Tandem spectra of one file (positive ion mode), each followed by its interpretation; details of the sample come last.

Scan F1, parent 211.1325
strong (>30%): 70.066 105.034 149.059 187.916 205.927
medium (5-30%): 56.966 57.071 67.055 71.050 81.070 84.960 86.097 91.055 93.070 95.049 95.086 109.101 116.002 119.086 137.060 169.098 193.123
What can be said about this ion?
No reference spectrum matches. No confident formula. Mass differences fit H2O to 193.123. By mass alone: 169.098 C8H13N2O2+, 119.086 C9H11+, 109.101 C8H13+, 95.086 C7H11+, 95.049 C6H7O+, 93.070 C7H9+, 91.055 C7H7+, 86.097 C5H12N+, 81.070 C6H9+, 71.050 C4H7O+, 67.055 C5H7+, 57.071 C4H9+. Possible markers: 86.097 (leucine or isoleucine immonium). Eluted at 445 s.

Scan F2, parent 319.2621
strong (>30%): 93.070 [C7H9+] 319.262 [C21H35O2+ (precursor)]
medium (5-30%): 55.055 [C4H7+] 67.055 [C5H7+] 69.070 [C5H9+] 79.055 [C6H7+] 81.070 [C6H9+] 91.055 [C7H7+] 95.086 [C7H11+] 105.070 [C8H9+] 107.086 [C8H11+] 119.086 [C9H11+] 121.101 [C9H13+] 131.085 [C10H11+] 133.101 [C10H13+] 135.117 [C10H15+] 161.132 [C12H17+] 171.116 177.164 [C13H21+] 245.225 269.226 [C20H29+ (loss of CH6O2)] 287.237 [C20H31O+ (loss of CH4O)]
What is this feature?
Tentatively the lipid FA 20:3;O methyl ester (C21H36O3, [M+H-H2O]+). Estimated probability 0.73. Eluted at 413 s.

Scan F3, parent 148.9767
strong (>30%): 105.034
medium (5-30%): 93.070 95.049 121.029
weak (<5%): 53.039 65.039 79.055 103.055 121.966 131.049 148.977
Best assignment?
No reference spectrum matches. No confident formula. Eluted at 413 s.

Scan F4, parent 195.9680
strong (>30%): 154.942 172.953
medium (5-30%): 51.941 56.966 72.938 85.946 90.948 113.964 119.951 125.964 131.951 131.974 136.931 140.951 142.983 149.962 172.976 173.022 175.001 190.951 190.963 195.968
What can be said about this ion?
Reads as inorganic or metal-containing ion. Estimated probability 0.80. Eluted at 405 s.

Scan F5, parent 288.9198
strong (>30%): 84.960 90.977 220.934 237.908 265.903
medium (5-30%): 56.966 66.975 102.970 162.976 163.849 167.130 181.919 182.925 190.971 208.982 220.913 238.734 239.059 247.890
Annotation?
Reads as inorganic or metal-containing ion. Estimated probability 0.80. Eluted at 443 s.

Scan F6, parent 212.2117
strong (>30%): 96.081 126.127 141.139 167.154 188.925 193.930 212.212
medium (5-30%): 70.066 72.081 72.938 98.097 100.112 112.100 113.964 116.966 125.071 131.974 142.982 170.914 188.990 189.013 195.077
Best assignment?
Ion formula probably C12H26N3+. The call may need more than this one scan. Eluted at 421 s.

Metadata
Species: Golden Syrian hamster
Acquired on: Q Exactive Plus
Sample: health: infected with Leishmania donovani; material: liver; method: C8 column, positive mode, Q Exactive Plus; treatment: no antibiotics
Dataset: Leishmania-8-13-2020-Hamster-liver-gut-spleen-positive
